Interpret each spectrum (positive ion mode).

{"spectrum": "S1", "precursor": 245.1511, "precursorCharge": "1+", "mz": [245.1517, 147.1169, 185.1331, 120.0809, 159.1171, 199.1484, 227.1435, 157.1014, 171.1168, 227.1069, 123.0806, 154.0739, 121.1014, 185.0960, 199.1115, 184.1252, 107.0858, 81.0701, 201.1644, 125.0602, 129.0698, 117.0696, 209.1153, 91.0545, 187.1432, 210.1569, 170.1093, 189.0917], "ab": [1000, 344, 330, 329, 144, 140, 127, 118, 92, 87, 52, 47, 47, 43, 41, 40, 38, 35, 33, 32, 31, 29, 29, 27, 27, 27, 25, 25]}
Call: By mass alone: 171.1168 C13H15+, 147.1169 C11H15+, 125.0602 C7H9O2+, 123.0806 C8H11O+, 121.1014 C9H13+, 107.0858 C8H11+, 91.0545 C7H7+, 81.0701 C6H9+. Eluted at 484 s.

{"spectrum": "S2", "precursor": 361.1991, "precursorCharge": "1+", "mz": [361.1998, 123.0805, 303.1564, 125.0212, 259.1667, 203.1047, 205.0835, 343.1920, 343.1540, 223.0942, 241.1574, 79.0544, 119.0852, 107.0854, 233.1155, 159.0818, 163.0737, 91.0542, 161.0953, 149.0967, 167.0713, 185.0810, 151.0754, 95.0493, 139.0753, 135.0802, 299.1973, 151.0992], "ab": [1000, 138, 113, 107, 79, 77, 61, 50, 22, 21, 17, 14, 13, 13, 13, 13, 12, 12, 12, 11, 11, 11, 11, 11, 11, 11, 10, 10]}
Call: Best ion formula, uncertain: C19H30NaO5+. Estimated probability 0.87. Eluted at 486 s.
Structure candidates for C19H30O5 [M+Na]+, most likely first: idebenone, COC1=C(OC)C(=O)C(CCCCCCCCCCO)=C(C)C1=O (0.34) | something else (0.66)
Fragment ions: 361.1998 C19H30NaO5+ precursor | 303.1564 C16H24NaO4+ loss of C3H6O | 259.1667 C15H24NaO2+ | 241.1574 C15H22NaO+ | 233.1155 C12H18NaO3+ | 223.0942 C10H16NaO4+ | 205.0835 C10H14NaO3+ | 203.1047 C11H16NaO2+ | 185.0810 C9H13O4+ | 167.0713 C9H11O3+ | 163.0737 C8H12NaO2+ | 161.0953 C11H13O+ | 151.0754 C9H11O2+ | 149.0967 C10H13O+ | 139.0753 C8H11O2+ | 135.0802 C9H11O+ | 125.0212 C4H6NaO3+ | 123.0805 C8H11O+ | 119.0852 C9H11+ | 107.0854 C8H11+ | 95.0493 C6H7O+ | 91.0542 C7H7+ | 79.0544 C6H7+

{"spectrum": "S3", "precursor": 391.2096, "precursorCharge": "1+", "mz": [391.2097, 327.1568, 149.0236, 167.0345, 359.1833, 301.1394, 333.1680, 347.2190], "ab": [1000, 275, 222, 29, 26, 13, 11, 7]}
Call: Ion C20H32NaO6+, likely [M+Na]+ of C20H32O6; structure open. Estimated probability 0.83. Eluted at 490 s.
Fragment ions: 391.2097 C20H32NaO6+ precursor | 359.1833 C19H28NaO5+ loss of CH4O | 167.0345 C8H7O4+ | 149.0236 C8H5O3+

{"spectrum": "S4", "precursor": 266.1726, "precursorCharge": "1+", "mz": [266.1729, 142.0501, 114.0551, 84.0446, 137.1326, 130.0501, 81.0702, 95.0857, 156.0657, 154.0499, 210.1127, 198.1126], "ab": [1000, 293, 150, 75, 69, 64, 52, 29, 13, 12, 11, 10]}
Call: Ion C13H25NNaO3+, likely [M+Na]+ of C13H25NO3; structure open. This ion alone may not settle the call. Estimated probability 0.93. Eluted at 495 s.
Fragment ions: 266.1729 C13H25NNaO3+ precursor | 137.1326 C10H17+ | 130.0501 C5H8NO3+ | 114.0551 C5H8NO2+ | 95.0857 C7H11+ | 84.0446 C4H6NO+ | 81.0702 C6H9+

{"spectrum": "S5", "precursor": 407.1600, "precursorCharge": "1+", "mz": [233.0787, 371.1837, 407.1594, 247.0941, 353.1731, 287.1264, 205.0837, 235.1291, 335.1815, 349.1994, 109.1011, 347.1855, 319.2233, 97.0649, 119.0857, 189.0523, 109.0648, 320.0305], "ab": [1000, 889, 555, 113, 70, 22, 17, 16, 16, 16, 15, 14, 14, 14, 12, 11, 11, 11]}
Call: Ion C20H29ClNaO5+, likely [M+Na]+ of C20H29ClO5; structure open. Estimated probability 0.84. Eluted at 496 s.
Fragment ions: 407.1594 C20H29ClNaO5+ precursor | 371.1837 C20H28NaO5+ loss of HCl | 247.0941 C12H16NaO4+ | 233.0787 C11H14NaO4+

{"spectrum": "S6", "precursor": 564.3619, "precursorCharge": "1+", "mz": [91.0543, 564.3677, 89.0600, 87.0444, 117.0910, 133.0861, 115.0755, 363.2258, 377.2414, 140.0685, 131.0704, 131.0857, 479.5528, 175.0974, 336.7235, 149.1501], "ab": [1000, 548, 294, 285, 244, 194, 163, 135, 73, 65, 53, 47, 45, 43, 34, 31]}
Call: Tentative formulas, best first: C28H51N3NaO7+, score 0.66. Top candidate: [M+Na]+ of C28H51N3O7. Under C28H51N3NaO7+: assigned ions: 377.2414 C19H34N2NaO4+, 363.2258 C18H32N2NaO4+, 175.0974 C8H15O4+, 140.0685 C5H11NNaO2+, 131.0857 C10H11+, 131.0704 C6H11O3+, 117.0910 C6H13O2+, 115.0755 C6H11O2+, 91.0543 C7H7+, 87.0444 C4H7O2+. Eluted at 497 s.

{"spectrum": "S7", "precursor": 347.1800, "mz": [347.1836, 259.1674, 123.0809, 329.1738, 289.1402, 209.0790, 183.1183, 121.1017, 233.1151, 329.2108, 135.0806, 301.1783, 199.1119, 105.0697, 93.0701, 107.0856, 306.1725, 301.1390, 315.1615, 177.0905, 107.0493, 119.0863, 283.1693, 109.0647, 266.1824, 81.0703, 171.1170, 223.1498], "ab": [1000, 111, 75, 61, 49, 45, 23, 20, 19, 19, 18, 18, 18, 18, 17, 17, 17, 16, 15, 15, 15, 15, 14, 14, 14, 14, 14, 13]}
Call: Losses from the precursor: C2H6O to 301.1390. By mass alone: 171.1170 C13H15+, 135.0806 C9H11O+, 123.0809 C8H11O+, 121.1017 C9H13+, 109.0647 C7H9O+, 107.0856 C8H11+, 107.0493 C7H7O+, 105.0697 C8H9+, 93.0701 C7H9+, 81.0703 C6H9+. Eluted at 497 s.

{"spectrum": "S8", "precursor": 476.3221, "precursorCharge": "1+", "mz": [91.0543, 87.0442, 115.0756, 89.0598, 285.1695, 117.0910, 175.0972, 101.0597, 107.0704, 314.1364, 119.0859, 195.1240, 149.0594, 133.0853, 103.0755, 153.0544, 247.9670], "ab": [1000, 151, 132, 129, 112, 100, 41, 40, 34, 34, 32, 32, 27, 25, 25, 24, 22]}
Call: Best ion formula, uncertain: C24H46NO8+. This spectrum alone may not be enough to confirm it. Estimated probability 0.52. Eluted at 498 s.
Fragment ions: 285.1695 C15H25O5+ | 175.0972 C8H15O4+ | 117.0910 C6H13O2+ | 115.0756 C6H11O2+ | 101.0597 C5H9O2+ | 91.0543 C7H7+ | 89.0598 C4H9O2+ | 87.0442 C4H7O2+

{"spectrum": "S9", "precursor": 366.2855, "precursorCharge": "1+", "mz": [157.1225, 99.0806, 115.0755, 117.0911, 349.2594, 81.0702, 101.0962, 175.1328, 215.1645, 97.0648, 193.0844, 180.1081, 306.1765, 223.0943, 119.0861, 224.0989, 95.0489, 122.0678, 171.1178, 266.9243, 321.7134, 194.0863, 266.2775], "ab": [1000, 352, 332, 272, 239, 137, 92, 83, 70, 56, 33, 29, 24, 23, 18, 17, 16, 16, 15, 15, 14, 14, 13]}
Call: Ion C18H40NO6+, likely [M+NH4]+ of C18H36O6; structure open. Estimated probability 0.90. Eluted at 499 s.
Structure candidates for C18H36O6 [M+NH4]+, most likely first: CC1COC(C)COC(C)COC(C)COC(C)COC(C)CO1 (0.07) | 1,5,9,13,17,21-hexaoxacyclotetracosane, C1COCCCOCCCOCCCOCCCOCCCOC1 (0.04) | C=CCOCC(C)OCC(C)OCC(C)OCC(C)OCC(C)O (0.04) | something else (0.85)
Fragment ions: 349.2594 C18H37O6+ loss of NH3 | 175.1328 C9H19O3+ | 157.1225 C9H17O2+ | 117.0911 C6H13O2+ | 115.0755 C6H11O2+ | 101.0962 C6H13O+ | 99.0806 C6H11O+ | 97.0648 C6H9O+ | 81.0702 C6H9+

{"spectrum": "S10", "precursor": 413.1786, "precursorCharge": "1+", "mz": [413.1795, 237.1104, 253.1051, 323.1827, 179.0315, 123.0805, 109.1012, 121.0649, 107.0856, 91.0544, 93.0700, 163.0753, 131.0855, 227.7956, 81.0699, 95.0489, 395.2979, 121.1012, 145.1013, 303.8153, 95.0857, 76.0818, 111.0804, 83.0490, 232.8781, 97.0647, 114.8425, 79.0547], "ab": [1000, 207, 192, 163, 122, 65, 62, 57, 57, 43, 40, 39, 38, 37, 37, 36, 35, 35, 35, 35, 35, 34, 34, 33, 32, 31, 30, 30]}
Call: Ion C18H30NaO9+, likely [M+Na]+ of C18H30O9; structure open. This ion alone may not settle the call. Estimated probability 0.78. Eluted at 501 s.
Fragment ions: 413.1795 C18H30NaO9+ precursor | 323.1827 C16H28NaO5+ loss of C2H2O4 | 253.1051 C11H18NaO5+ | 237.1104 C11H18NaO4+ | 179.0315 C7H8NaO4+ | 163.0753 C10H11O2+ | 145.1013 C11H13+ | 131.0855 C10H11+ | 123.0805 C8H11O+ | 121.1012 C9H13+ | 121.0649 C8H9O+ | 111.0804 C7H11O+ | 109.1012 C8H13+ | 107.0856 C8H11+ | 97.0647 C6H9O+ | 95.0857 C7H11+ | 95.0489 C6H7O+ | 93.0700 C7H9+ | 91.0544 C7H7+ | 83.0490 C5H7O+ | 81.0699 C6H9+ | 79.0547 C6H7+

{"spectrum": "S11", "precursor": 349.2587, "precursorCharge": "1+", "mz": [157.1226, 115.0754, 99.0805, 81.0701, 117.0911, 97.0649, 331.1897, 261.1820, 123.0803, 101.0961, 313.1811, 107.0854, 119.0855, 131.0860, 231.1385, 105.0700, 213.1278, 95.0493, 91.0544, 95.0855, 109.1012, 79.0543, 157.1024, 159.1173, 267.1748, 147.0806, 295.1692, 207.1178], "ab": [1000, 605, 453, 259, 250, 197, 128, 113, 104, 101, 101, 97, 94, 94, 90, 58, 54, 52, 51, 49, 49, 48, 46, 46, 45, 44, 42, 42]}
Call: Best ion formula, uncertain: C18H37O6+. This ion alone may not settle the call. Estimated probability 0.69. Eluted at 501 s.
Fragment ions: 159.1173 C12H15+ | 157.1226 C9H17O2+ | 147.0806 C10H11O+ | 131.0860 C10H11+ | 123.0803 C8H11O+ | 119.0855 C9H11+ | 117.0911 C6H13O2+ | 115.0754 C6H11O2+ | 109.1012 C8H13+ | 107.0854 C8H11+ | 105.0700 C8H9+ | 101.0961 C6H13O+ | 99.0805 C6H11O+ | 97.0649 C6H9O+ | 95.0855 C7H11+ | 95.0493 C6H7O+ | 91.0544 C7H7+ | 81.0701 C6H9+ | 79.0543 C6H7+

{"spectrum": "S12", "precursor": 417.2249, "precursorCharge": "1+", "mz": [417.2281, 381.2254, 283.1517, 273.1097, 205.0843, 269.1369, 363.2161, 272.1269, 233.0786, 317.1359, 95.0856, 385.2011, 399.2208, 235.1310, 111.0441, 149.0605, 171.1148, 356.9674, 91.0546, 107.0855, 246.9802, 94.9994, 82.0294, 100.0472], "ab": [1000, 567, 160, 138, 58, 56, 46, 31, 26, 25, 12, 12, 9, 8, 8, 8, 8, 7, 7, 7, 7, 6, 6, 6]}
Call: Tentative formulas, best first: C22H34NaO6+, score 0.09. Eluted at 504 s.

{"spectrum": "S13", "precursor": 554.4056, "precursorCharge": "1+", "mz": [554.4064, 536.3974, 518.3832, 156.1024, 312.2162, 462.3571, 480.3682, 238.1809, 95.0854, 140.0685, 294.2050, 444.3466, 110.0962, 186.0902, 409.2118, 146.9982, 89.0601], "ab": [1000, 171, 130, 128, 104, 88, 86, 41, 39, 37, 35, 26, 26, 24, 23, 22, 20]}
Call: Ion formula C31H56NO7+; adduct and structure open. Estimated probability 0.91. Eluted at 505 s.
Fragment ions: 554.4064 C31H56NO7+ precursor | 518.3832 C31H52NO5+ loss of 2 H2O | 480.3682 C28H50NO5+ loss of C3H6O2 | 462.3571 C28H48NO4+ loss of C3H8O3 | 444.3466 C28H46NO3+ | 312.2162 C17H30NO4+ | 238.1809 C14H24NO2+ | 156.1024 C8H14NO2+ | 110.0962 C7H12N+ | 95.0854 C7H11+

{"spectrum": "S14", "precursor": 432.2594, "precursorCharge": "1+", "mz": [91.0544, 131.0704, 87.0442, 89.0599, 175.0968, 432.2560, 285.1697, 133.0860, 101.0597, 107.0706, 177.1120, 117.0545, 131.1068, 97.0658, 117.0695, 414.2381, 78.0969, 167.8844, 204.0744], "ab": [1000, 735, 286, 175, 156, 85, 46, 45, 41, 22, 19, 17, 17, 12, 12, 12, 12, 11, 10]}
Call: [M+NH4]+ of C21H34O8; best candidate, uncertain: COC(=O)CCOCCOCCOCCOCCOCCOCc1ccccc1. Likely class: Benzene and substituted derivatives. Estimated probability 0.61. Eluted at 507 s.
Structure candidates for C21H34O8 [M+NH4]+, most likely first: COC(=O)CCOCCOCCOCCOCCOCCOCc1ccccc1 (0.61) | CC(=O)OCCOCCOCCOCCOCCOCCOCc1ccccc1 (0.06) | something else (0.33)
Fragment ions: 432.2560 C21H38NO8+ precursor | 285.1697 C15H25O5+ | 175.0968 C8H15O4+ | 133.0860 C6H13O3+ | 131.0704 C6H11O3+ | 101.0597 C5H9O2+ | 91.0544 C7H7+ | 89.0599 C4H9O2+ | 87.0442 C4H7O2+

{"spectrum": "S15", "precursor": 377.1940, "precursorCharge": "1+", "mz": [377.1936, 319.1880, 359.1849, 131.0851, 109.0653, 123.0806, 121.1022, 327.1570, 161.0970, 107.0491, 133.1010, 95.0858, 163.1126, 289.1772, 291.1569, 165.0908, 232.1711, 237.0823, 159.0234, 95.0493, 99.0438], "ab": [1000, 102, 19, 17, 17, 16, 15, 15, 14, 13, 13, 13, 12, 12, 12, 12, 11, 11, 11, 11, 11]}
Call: Best ion formula, uncertain: C19H30NaO6+. Estimated probability 0.81. Eluted at 511 s.
Fragment ions: 377.1936 C19H30NaO6+ precursor | 319.1880 C17H28NaO4+ loss of C2H2O2 | 291.1569 C15H24NaO4+ loss of C4H6O2 | 289.1772 C16H26NaO3+ loss of C3H4O3 | 165.0908 C10H13O2+ | 163.1126 C11H15O+ | 161.0970 C11H13O+ | 133.1010 C10H13+ | 131.0851 C10H11+ | 123.0806 C8H11O+ | 121.1022 C9H13+ | 109.0653 C7H9O+ | 107.0491 C7H7O+ | 99.0438 C5H7O2+ | 95.0858 C7H11+ | 95.0493 C6H7O+

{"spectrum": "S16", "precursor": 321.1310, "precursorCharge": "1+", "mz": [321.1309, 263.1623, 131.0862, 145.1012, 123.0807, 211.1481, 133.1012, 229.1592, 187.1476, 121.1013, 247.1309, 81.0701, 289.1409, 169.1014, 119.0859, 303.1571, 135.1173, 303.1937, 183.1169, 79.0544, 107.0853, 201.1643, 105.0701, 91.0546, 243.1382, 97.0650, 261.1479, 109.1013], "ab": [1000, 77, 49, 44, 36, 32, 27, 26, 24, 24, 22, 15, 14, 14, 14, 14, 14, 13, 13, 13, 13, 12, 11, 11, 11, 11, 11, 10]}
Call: Best ion formula, uncertain: C15H22NaO6+. Estimated probability 0.84. Eluted at 515 s.
Fragment ions: 321.1309 C15H22NaO6+ precursor | 247.1309 C13H20NaO3+ loss of C2H2O3 | 183.1169 C14H15+ | 169.1014 C13H13+ | 145.1012 C11H13+ | 135.1173 C10H15+ | 133.1012 C10H13+ | 131.0862 C10H11+ | 123.0807 C8H11O+ | 121.1013 C9H13+ | 119.0859 C9H11+ | 109.1013 C8H13+ | 107.0853 C8H11+ | 105.0701 C8H9+ | 97.0650 C6H9O+ | 91.0546 C7H7+ | 81.0701 C6H9+ | 79.0544 C6H7+

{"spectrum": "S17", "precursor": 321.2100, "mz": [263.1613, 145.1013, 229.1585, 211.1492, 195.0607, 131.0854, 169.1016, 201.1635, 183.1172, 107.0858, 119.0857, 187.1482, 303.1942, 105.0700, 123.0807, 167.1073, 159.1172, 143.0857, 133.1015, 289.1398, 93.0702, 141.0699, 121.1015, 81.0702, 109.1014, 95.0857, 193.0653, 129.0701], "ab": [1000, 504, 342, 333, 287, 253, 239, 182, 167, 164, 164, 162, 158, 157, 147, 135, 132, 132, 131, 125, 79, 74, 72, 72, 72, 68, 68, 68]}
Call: By mass alone: 159.1172 C12H15+, 145.1013 C11H13+, 143.0857 C11H11+, 133.1015 C10H13+, 131.0854 C10H11+, 129.0701 C10H9+, 121.1015 C9H13+, 119.0857 C9H11+, 109.1014 C8H13+, 107.0858 C8H11+, 105.0700 C8H9+, 95.0857 C7H11+, 93.0702 C7H9+, 81.0702 C6H9+. Eluted at 518 s.

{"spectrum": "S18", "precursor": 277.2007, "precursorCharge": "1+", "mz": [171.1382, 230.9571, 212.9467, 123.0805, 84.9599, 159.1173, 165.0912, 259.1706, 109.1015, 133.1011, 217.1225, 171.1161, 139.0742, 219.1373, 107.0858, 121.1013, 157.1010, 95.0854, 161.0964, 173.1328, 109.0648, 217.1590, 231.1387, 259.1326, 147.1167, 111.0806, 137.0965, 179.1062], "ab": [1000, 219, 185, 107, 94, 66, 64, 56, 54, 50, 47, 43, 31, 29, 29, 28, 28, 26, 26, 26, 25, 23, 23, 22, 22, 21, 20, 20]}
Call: Ion C14H29O5+, likely [M+H]+ of C14H28O5; structure open. A better scan would help confirm this. Estimated probability 0.92. Eluted at 521 s.
Structure candidates for C14H28O5 [M+H]+, most likely first: 2-[2-(2-hydroxyethoxy)ethoxy]ethyl octanoate, CCCCCCCC(=O)OCCOCCOCCO (0.16) | something else (0.84)
Fragment ions: 171.1382 C10H19O2+ | 159.1173 C12H15+ | 133.1011 C10H13+ | 123.0805 C8H11O+ | 109.1015 C8H13+

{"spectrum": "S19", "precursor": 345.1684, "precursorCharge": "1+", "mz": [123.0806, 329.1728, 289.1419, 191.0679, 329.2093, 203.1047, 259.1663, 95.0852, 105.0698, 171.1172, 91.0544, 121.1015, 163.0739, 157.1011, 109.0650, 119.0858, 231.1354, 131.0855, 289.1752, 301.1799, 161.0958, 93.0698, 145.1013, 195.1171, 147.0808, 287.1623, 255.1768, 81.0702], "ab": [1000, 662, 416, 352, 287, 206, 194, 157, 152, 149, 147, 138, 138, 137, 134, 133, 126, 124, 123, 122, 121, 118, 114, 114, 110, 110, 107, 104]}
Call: Best ion formula, uncertain: C20H25O5+. A better scan would help confirm this. Estimated probability 0.73. Eluted at 523 s.
Fragment ions: 301.1799 C19H25O3+ loss of CO2 | 195.1171 C15H15+ | 171.1172 C13H15+ | 161.0958 C11H13O+ | 157.1011 C12H13+ | 147.0808 C10H11O+ | 145.1013 C11H13+ | 131.0855 C10H11+ | 123.0806 C8H11O+ | 121.1015 C9H13+ | 119.0858 C9H11+ | 109.0650 C7H9O+ | 105.0698 C8H9+ | 95.0852 C7H11+ | 93.0698 C7H9+ | 91.0544 C7H7+ | 81.0702 C6H9+

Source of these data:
Source: Pseudo-nitzschia multiseries
Mass spectrometer: Q-Exactive
Study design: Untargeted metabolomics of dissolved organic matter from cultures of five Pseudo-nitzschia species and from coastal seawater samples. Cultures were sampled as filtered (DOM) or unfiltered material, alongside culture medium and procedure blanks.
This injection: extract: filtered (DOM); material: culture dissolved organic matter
Project: Pseudonitzschia Metabolomes
Accession: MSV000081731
